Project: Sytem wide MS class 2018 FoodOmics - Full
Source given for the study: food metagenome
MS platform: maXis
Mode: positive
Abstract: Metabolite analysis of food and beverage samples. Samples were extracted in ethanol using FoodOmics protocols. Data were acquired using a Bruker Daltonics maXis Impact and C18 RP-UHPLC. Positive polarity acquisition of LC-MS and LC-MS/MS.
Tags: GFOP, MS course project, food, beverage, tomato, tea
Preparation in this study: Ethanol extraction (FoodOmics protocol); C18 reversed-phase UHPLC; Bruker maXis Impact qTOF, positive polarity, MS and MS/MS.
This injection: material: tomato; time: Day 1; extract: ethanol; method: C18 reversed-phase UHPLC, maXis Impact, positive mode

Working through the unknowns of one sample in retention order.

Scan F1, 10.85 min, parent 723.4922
148.9970=100.0% = C2H7NaO4P+; 167.0093=10.3%; 226.9516=7.2%; 263.2375=7.4% = C18H31O+; 467.2581=9.7%; 573.4871=7.4%; 575.5065=24.4% = C37H67O4+; 595.4662=15.4%; 596.4794=8.5%; 597.4855=91.5%; 598.4872=44.4%; 599.4949=9.8%; 721.4839=20.8%; 723.4966=80.7% = C39H73NaO8P+ (precursor)
Interpretation: Tentatively CCCCCC=CCC=CCCCCCCCC(=O)OCC(COP(=O)(O)OCC)OC(=O)CCCCCCCCCCCCCCC or a related isomer (C39H73O8P, [M+Na]+).
Ranked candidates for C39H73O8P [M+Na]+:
1-palmitoyl-2-linoleoyl-glycero-3-phosphoethanol, CCCCCC=CCC=CCCCCCCCC(=O)OC(COC(=O)CCCCCCCCCCCCCCC)COP(=O)(O)OCC 30%
CCCCCC=CCC=CCCCCCCCC(=O)OCC(COP(=O)(O)OCC)OC(=O)CCCCCCCCCCCCCCC 20%
CCCCCC=CCC=CCCCCCCCC(=O)OC(COC(=O)C(C)CCCCCCCCCCCCC)COP(=O)(O)OCC 4%
other 46%

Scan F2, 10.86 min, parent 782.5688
125.0016=6.0%; 146.9829=15.9%; 184.0732=100.0% = C5H15NO4P+; 185.0774=6.3%; 226.9487=4.9%; 575.4985=4.2%; 597.4876=5.5%; 721.4759=10.6%; 722.4899=4.9%; 779.5642=4.6%; 780.5492=9.9%; 782.5680=14.2% = C44H81NO8P+ (precursor)
Interpretation: Best ion formula, uncertain: C44H81NO8P+.

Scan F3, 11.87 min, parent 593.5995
158.9641=5.6%; 195.9725=8.2%; 218.9212=7.9%; 309.3291=13.9%; 310.3112=100.0% = C20H40NO+; 311.3155=23.4%; 327.3368=26.4% = C20H43N2O+; 328.3390=7.7%; 368.9544=12.7%; 436.9403=8.5%; 591.3871=4.2%
Interpretation: Tentatively CCCCCCCCCCCCCCCCCC(=O)NCCNC(=O)CCCCCCCCCCCCCCCCC or a related isomer (C38H76N2O2, [M+H]+). This scan alone may not settle the call.
Ranked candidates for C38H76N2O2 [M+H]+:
CCCCCCCCCCCCCCCCCC(=O)NCCNC(=O)CCCCCCCCCCCCCCCCC 70%
other 30%

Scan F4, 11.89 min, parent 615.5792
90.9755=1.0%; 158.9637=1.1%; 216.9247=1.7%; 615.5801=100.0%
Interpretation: Likely inorganic or metal-containing ion. This scan alone may not settle the call.

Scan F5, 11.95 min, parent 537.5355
281.2956=14.0% = C18H37N2+; 282.2786=100.0% = C18H36NO+; 283.2826=24.6%; 299.3051=17.7% = C18H39N2O+; 300.3086=7.1%
Interpretation: Tentatively N-[2-(hexadecanoylamino)ethyl]hexadecanamide, CCCCCCCCCCCCCCCC(=O)NCCNC(=O)CCCCCCCCCCCCCCC or a related isomer (C34H68N2O2, [M+H]+).
Ranked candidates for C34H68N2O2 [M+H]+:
N-[2-(hexadecanoylamino)ethyl]hexadecanamide, CCCCCCCCCCCCCCCC(=O)NCCNC(=O)CCCCCCCCCCCCCCC 68%
other 32%

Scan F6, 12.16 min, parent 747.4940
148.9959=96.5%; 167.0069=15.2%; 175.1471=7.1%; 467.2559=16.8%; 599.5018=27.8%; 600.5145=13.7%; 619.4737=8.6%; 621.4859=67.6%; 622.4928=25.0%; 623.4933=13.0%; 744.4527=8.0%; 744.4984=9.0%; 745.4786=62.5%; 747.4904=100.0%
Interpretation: The ion is C41H73NaO8P+.

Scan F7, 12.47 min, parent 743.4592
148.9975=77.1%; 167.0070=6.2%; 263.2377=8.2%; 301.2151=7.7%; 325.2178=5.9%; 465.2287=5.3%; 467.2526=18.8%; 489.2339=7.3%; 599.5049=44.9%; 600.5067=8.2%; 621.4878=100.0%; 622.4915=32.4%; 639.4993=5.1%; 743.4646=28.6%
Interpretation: Candidate ion formulas, none certain: C41H69NaO8P+, score 0.14. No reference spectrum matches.

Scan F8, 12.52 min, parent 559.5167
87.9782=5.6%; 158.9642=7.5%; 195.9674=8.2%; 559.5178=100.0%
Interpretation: Likely inorganic or metal-containing ion. This scan alone may not settle the call.

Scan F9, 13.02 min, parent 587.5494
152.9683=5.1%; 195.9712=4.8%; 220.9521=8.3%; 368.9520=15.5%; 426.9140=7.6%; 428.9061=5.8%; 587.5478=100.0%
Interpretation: The ion is C36H72N2NaO2+. This ion alone may not settle the call.
